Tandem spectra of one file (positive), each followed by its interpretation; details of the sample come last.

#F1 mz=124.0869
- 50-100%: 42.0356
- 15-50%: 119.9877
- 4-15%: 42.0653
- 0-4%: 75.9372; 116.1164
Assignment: C6H10N3+; most likely C6H9N3 as [M+H]+. No structure assigned. Much of the strong signal is not assigned to this ion. Retention time: 13.2 min.

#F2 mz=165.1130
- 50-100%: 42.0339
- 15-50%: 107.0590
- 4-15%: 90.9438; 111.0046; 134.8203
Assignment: Best ion formula, uncertain: C8H13N4+. Retention time: 13.3 min.
Candidates for C8H12N4 [M+H]+, with the chance of each: Azobisisobutyronitrile, CC(C)(C#N)N=NC(C)(C)C#N 34% | other 66%

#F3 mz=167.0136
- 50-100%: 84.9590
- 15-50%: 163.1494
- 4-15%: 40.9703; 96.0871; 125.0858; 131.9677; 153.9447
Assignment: Reads as inorganic or metal-containing ion. Retention time: 13.5 min.

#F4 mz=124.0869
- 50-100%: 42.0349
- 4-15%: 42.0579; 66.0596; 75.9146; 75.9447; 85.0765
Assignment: C6H10N3+; most likely C6H9N3 as [M+H]+. No structure assigned. Retention time: 13.7 min.

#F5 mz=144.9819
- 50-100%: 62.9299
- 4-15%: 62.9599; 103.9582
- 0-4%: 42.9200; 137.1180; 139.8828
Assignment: Reads as inorganic or metal-containing ion. Retention time: 14.0 min.

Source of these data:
Organism: Mus musculus
Preparation in this study: Plasma lipidomics by CSH column LC-QTOF (Agilent 6530B), positive mode, MS/MS of pooled samples.
Material: plasma
Health: diabetic
Strain: NOD
Method: CSH lipidomics, positive mode, MS/MS, Agilent 6530B QTOF
Dataset: Metabolomics Workbench ST000075 - GNPS - Combined Metabolomics and Lipidomics of Type 1 Diabetes (QTOF)
